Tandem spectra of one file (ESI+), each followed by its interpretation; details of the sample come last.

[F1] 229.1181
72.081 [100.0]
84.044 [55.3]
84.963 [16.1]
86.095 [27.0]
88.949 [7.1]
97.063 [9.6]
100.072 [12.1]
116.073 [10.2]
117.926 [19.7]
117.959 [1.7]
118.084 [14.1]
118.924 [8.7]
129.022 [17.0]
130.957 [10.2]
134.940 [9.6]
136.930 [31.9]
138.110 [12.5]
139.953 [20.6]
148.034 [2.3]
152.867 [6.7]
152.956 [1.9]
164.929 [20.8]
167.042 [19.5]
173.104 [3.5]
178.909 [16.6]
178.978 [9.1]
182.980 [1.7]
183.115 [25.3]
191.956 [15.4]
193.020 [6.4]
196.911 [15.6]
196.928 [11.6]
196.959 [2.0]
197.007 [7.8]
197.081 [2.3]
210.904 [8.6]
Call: Ion formula C10H17N2O4+; adduct and structure open. A better scan would help confirm this. Observed at 331 s.

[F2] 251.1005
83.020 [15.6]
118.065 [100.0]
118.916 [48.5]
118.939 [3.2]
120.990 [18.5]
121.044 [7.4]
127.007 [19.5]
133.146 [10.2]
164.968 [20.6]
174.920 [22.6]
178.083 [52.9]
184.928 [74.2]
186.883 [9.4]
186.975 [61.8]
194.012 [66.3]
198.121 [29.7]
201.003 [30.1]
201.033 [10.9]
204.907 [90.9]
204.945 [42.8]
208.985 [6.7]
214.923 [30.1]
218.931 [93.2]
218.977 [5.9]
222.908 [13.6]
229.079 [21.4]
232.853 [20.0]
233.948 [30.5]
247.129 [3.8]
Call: Best ion formula, uncertain: C10H16N2NaO4+. This ion alone may not settle the call. Much of the strong signal is not assigned to this ion. Observed at 330 s.

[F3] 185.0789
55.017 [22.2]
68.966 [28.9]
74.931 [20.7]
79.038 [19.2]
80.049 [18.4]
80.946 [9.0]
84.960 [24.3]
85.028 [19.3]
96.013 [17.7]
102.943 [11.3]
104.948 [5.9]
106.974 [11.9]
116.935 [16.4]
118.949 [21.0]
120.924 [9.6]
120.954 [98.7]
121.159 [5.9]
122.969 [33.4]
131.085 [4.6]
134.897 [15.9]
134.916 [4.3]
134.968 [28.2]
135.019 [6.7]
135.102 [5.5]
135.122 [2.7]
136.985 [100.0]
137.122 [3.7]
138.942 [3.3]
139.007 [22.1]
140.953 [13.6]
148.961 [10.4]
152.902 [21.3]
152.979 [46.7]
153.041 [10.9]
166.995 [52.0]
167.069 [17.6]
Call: Precursor loses H2O to 167.069. Observed at 321 s.

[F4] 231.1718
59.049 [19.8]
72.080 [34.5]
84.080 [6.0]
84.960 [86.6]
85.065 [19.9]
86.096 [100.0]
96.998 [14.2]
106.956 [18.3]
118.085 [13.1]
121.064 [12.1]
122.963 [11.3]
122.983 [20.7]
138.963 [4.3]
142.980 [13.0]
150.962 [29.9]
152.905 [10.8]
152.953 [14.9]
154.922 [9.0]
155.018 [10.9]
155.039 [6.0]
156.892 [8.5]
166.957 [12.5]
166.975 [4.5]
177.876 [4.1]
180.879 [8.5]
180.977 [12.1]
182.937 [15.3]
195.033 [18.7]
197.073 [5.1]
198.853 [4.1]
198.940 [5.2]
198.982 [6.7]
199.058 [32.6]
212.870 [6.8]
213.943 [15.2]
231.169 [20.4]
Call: Likely formula C11H22N2O3 ([M+H]+, ion C11H23N2O3+). Much of the strong signal is not assigned to this ion. Observed at 315 s.

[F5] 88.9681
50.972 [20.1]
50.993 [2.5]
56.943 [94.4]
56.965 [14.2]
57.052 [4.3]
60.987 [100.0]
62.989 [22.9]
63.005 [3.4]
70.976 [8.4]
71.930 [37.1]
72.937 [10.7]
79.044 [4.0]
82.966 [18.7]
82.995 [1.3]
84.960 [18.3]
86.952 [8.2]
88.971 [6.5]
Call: Likely inorganic or metal-containing ion. Observed at 316 s.

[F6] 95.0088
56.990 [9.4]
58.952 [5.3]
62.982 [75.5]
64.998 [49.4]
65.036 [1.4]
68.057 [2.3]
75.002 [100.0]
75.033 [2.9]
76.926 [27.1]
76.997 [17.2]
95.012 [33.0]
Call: Precursor loses H2O to 76.997, HF to 75.002, CH2O to 64.998, CH4O to 62.982. Observed at 323 s.

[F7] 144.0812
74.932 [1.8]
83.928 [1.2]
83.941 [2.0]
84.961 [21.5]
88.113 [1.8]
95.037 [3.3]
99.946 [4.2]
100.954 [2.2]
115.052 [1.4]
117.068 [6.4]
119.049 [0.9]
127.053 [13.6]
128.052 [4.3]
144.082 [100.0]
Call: Ion formula C10H10N+; adduct and structure open. Observed at 332 s.

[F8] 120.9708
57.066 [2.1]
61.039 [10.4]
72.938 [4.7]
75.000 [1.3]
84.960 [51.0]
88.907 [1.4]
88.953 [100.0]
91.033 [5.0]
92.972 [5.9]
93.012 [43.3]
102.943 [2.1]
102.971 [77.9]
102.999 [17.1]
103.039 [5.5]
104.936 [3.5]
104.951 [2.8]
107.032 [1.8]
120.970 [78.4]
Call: Likely inorganic or metal-containing ion. Observed at 323 s.

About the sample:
Acquired on: 6545 Q-TOF LC/MS
Preparation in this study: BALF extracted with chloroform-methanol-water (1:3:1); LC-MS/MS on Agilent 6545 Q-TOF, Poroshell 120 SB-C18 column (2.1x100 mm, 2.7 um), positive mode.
Study design: Bronchoalveolar lavage fluid from mice with or without induced acute respiratory distress syndrome (ARDS) was profiled by untargeted metabolomics. ARDS mice were treated with engineered extracellular vesicles carrying IL10 or IL4, compared with LPS-only and sham groups and healthy controls.
Sample metadata: run type: pooled QC
Study: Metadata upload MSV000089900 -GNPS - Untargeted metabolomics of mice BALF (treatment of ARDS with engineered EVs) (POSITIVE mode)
Keywords: BALF, Mouse, ARDS, Extracellular vesicles
Accession: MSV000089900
